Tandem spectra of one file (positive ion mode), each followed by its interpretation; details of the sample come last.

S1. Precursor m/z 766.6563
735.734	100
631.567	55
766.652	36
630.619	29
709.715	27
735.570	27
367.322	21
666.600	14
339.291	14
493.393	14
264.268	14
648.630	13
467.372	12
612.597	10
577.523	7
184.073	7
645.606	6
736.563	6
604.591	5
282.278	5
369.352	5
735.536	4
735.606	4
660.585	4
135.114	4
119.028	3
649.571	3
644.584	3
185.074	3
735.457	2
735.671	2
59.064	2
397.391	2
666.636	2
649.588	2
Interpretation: Tentative composition C46H88NO7+. This spectrum alone may not be enough to confirm it. Observed at 512 s.

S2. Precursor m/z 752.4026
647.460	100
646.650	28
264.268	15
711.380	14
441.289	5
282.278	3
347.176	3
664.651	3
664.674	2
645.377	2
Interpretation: Unknown. Observed at 545 s.

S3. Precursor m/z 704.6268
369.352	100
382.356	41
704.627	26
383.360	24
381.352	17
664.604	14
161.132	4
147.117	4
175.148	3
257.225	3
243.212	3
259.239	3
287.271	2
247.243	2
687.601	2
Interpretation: Tentative composition C48H80NO2+. What was isolated is the M+2 isotope of that ion. (p = 0.54). Observed at 632 s.

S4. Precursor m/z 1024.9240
954.847	100	C61H112NO6+
1024.924	42	C66H122NO6+ (precursor)
655.566	41	C43H75O4+
631.565	28	C41H75O4+
937.821	27	C61H109O6+
605.552	22	C39H73O4+
627.533	18	C41H71O4+
603.533	14	C39H71O4+
653.549	14	C43H73O4+
681.580	14	C45H77O4+
657.583	9	C43H77O4+
577.516	9	C37H69O4+
625.515	6
88.113	6
633.579	6	C41H77O4+
629.548	5	C41H73O4+
919.813	4
599.502	4	C39H67O4+
339.290	3
659.594	2
315.266	2
Interpretation: Tentative composition C66H122NO6+. (p = 0.76). Observed at 649 s.

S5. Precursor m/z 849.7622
849.765	100	C52H101N2O6+ (precursor)
575.500	31
576.501	12
577.509	11	C36H67NO4+•
578.512	9	C36H68NO4+
551.494	9
550.488	7
552.497	7	C34H66NO4+
549.479	5	C34H63NO4+•
574.490	4
832.736	3	C52H98NO6+
604.529	2	C38H70NO4+
603.524	2
548.472	2
573.488	1
579.527	1
602.524	1
580.524	1
Interpretation: Tentative composition C52H101N2O6+. This ion alone may not settle the call. (p = 0.67). Observed at 614 s.

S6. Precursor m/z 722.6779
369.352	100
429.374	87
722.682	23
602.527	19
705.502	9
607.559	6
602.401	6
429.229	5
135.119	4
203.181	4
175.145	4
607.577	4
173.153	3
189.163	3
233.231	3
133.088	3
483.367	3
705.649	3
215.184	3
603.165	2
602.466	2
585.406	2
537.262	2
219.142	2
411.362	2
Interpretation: Tentative formulas, best first: C49H88NO2+ (43% of fragment height). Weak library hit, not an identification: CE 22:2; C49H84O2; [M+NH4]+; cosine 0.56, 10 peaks. Observed at 686 s.

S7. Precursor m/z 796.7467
796.736	100	C49H98NO6+ (precursor)
523.471	93	C33H63O4+
551.503	39	C35H67O4+
495.441	4	C31H59O4+
537.481	3
239.236	2
184.074	2
579.530	2
Interpretation: Tentative composition C49H98NO6+. Observed at 622 s.

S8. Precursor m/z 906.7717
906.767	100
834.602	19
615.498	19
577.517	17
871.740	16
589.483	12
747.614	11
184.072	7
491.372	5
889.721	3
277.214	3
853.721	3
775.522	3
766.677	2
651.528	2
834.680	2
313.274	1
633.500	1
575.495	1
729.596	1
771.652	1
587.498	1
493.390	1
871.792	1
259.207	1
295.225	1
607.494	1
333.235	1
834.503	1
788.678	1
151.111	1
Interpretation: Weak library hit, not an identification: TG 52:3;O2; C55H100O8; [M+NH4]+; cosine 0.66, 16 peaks. Observed at 531 s.

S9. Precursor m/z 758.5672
758.569	100	C42H81NO8P+ (precursor)
184.073	28	C5H15NO4P+
383.331	10	C27H43O+
Interpretation: Likely the lipid PC 34:2 (C42H80NO8P, [M+H]+). A better scan would help confirm this. (p = 0.84). Observed at 678 s.

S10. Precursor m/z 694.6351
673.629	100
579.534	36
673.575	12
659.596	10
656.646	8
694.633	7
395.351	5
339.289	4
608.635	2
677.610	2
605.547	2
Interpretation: Tentative composition C43H84NO5+. Some main peaks are unassigned, so the spectrum may be mixed. Observed at 541 s.

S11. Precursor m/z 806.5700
792.706	100
521.456	98	C33H61O4+
547.471	88	C35H63O4+
806.568	64	C46H81NO8P+ (precursor)
519.439	52	C33H59O4+
575.503	48	C37H67O4+
495.440	46	C31H59O4+
493.425	31	C31H57O4+
549.488	24	C35H65O4+
184.073	12	C5H15NO4P+
603.534	7	C39H71O4+
577.517	5	C37H69O4+
775.675	3
237.221	2
Interpretation: Tentative composition C46H81NO8P+. (p = 0.64). Observed at 592 s.

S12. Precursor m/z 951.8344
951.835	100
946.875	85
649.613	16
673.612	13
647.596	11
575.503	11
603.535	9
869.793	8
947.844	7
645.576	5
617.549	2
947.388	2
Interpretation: The ion is C60H112NaO6+. This ion alone may not settle the call. Observed at 677 s.

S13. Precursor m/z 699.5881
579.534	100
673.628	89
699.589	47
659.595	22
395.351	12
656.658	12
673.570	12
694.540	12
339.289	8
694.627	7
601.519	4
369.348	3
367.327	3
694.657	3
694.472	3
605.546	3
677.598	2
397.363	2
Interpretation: Tentative composition C43H80NaO5+. Observed at 541 s.

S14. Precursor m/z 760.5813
760.583	100	C42H83NO8P+ (precursor)
184.073	26	C5H15NO4P+
429.373	22
165.091	3	C10H13O2+
369.350	2	C27H45+
185.077	1
191.105	1
163.111	1
205.125	1
233.151	1
758.172	1
478.330	1
177.089	1
186.078	1
124.998	1
Interpretation: Tentatively the lipid PC 34:1 (C42H82NO8P, [M+H]+). A better scan would help confirm this. (p = 0.64). Observed at 589 s.

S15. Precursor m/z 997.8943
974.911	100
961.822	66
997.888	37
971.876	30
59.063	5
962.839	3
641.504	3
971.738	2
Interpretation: Tentative composition C63H117N2O6+. This ion alone may not settle the call. Some main peaks are unassigned, so the spectrum may be mixed. Observed at 656 s.

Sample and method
Source: Mus musculus
Preparation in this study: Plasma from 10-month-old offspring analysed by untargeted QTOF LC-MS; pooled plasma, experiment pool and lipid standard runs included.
Material: plasma
Time: 10 months
Treatment: maternal Western diet plus BPA
Project: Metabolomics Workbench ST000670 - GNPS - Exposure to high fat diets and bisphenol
